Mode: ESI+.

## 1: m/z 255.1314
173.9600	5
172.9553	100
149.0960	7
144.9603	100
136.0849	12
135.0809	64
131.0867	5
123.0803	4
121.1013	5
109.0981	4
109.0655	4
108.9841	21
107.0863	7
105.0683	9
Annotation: No confident formula. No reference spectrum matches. RT 1055 s.

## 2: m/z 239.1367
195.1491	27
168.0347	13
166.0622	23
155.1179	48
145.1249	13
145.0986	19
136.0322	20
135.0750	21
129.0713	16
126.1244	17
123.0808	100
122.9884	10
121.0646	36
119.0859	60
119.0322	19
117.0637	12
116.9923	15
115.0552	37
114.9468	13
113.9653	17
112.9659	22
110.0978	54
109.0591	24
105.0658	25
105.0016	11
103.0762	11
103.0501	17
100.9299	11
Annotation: Small ions: 155.1179 C8H15N2O+, 105.0658 C3H9N2O2+, 103.0501 C3H7N2O2+. No confident formula. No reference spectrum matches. RT 1112 s.

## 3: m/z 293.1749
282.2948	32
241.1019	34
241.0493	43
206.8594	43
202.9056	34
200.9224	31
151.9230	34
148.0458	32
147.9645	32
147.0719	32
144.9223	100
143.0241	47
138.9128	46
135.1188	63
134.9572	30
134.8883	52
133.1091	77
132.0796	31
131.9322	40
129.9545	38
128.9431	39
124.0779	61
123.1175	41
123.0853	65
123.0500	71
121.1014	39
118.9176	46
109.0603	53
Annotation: Tentative composition C17H25O4+. Some main peaks are unassigned, so the spectrum may be mixed. RT 1074 s.

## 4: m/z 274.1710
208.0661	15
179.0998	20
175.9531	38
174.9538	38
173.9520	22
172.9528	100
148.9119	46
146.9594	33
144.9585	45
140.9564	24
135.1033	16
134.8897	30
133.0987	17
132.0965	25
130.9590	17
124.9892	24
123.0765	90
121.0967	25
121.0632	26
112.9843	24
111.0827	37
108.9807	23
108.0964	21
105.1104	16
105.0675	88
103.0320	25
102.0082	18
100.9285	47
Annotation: No confident formula. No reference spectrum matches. RT 1053 s.

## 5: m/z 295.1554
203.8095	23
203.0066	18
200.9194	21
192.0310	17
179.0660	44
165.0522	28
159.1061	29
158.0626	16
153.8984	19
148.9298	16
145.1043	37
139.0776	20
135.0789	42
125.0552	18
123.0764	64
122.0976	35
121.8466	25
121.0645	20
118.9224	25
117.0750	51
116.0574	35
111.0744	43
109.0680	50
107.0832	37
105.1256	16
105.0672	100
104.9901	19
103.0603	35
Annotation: Small ions: 121.0645 C8H9O+. No confident formula. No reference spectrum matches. RT 1107 s.

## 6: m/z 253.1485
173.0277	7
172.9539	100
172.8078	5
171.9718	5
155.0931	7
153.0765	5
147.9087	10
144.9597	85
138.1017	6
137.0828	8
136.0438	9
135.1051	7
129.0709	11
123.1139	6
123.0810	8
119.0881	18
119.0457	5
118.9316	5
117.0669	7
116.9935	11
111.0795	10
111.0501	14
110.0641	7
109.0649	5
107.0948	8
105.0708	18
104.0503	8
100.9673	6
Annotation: No confident formula. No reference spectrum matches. RT 1088 s.

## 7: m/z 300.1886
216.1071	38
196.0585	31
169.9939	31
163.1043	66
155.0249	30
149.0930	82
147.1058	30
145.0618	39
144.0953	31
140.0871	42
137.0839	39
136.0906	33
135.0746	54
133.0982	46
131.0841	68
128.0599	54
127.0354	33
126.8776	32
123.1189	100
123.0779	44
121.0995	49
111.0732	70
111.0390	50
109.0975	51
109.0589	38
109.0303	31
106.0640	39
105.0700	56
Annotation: No confident formula. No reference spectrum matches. RT 1056 s.

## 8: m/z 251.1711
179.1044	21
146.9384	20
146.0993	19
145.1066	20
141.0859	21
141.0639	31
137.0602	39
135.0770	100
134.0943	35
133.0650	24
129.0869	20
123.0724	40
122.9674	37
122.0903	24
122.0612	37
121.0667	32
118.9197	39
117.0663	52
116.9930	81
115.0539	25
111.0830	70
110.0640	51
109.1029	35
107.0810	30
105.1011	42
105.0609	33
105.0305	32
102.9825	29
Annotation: Small ions: 117.0663 C4H9N2O2+. No confident formula. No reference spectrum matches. RT 1082 s.

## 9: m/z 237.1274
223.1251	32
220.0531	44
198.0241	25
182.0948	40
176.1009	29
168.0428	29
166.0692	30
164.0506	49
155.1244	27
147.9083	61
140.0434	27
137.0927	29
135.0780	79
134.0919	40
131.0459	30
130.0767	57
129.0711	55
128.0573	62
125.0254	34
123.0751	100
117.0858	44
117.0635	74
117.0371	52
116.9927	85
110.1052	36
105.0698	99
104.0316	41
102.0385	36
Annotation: Small ions: 105.0698 C8H9+. No confident formula. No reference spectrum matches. RT 1061 s.

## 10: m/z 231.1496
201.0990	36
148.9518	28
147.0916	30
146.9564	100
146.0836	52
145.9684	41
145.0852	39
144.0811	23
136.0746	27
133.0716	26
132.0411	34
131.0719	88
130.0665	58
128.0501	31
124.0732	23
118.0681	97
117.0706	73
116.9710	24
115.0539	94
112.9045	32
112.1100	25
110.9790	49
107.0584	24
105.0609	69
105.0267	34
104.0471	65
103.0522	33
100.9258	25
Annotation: Small ions: 147.0916 C9H11N2+, 144.0811 C10H10N+, 115.0539 C9H7+. No confident formula. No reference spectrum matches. RT 1077 s.

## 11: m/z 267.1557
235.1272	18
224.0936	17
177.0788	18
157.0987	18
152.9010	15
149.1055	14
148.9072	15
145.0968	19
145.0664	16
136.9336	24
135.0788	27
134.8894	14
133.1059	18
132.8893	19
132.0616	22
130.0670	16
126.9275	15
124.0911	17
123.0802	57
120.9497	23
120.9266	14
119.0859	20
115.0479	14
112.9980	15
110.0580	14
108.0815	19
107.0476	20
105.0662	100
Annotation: Small ions: 145.0968 C6H13N2O2+, 105.0662 C3H9N2O2+. No confident formula. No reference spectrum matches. RT 1044 s.

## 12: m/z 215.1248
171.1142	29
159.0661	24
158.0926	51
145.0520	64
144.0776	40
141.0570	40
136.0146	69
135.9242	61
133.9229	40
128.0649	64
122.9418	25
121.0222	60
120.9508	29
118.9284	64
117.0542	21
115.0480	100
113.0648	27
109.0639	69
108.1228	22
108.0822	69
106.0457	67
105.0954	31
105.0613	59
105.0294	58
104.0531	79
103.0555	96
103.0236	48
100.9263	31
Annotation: Small ions: 158.0926 C6H12N3O2+. No confident formula. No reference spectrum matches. RT 1111 s.

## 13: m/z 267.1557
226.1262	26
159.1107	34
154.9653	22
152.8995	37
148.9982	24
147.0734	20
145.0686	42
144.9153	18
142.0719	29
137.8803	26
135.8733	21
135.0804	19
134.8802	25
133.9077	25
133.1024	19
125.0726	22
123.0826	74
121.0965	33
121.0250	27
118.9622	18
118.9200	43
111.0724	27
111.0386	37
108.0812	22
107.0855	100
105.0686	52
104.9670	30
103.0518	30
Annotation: Losses from the precursor: C6H10O4 to 121.0965. No confident formula. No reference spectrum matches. RT 1091 s.

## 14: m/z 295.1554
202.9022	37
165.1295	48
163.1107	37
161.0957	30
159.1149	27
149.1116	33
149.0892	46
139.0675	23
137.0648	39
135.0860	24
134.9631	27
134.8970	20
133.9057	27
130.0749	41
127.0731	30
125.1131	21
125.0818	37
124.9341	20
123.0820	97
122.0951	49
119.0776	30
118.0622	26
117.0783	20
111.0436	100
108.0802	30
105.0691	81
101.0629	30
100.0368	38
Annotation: Small ions: 161.0957 C11H13O+. No confident formula. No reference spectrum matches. RT 1048 s.

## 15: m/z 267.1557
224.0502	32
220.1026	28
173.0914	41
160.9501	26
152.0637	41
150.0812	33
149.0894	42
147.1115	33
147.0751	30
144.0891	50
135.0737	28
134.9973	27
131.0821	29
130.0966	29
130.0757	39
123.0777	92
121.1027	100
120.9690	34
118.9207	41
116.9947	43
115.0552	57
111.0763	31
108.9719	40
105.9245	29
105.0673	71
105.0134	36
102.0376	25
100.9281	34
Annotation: No confident formula. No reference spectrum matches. RT 1127 s.

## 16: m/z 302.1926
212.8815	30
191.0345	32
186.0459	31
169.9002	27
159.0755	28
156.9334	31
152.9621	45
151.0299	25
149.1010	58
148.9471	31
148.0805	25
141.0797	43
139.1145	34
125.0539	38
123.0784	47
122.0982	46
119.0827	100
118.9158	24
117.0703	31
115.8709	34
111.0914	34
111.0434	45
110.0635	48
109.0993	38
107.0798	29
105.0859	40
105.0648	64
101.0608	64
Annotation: Small ions: 117.0703 C9H9+. No confident formula. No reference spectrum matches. RT 1093 s.

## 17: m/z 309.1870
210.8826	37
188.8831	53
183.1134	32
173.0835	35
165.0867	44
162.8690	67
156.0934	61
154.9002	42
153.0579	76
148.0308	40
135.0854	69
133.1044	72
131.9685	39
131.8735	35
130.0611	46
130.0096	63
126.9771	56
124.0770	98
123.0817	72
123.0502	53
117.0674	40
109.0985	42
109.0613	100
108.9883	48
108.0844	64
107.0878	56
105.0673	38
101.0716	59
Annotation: No confident formula. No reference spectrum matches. RT 1040 s.

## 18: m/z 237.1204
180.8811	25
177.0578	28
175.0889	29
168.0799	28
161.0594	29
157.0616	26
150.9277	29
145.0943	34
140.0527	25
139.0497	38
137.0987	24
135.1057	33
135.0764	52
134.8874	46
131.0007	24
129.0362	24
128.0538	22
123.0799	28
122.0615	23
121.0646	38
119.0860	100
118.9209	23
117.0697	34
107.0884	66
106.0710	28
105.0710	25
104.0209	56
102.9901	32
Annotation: No confident formula. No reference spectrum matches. RT 1065 s.

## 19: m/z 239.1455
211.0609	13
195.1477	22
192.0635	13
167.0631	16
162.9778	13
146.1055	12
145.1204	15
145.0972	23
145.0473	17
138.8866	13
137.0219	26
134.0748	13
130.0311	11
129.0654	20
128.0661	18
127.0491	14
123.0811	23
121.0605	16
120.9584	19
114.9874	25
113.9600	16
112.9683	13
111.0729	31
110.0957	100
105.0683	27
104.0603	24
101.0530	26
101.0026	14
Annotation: No confident formula. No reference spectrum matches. RT 1097 s.

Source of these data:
Listed for the study as a whole: rat, mouse
MS platform: 6530 QTOF/MS
Preparation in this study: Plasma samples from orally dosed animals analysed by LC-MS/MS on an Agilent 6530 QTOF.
Time: 4 h
Material: plasma
Study: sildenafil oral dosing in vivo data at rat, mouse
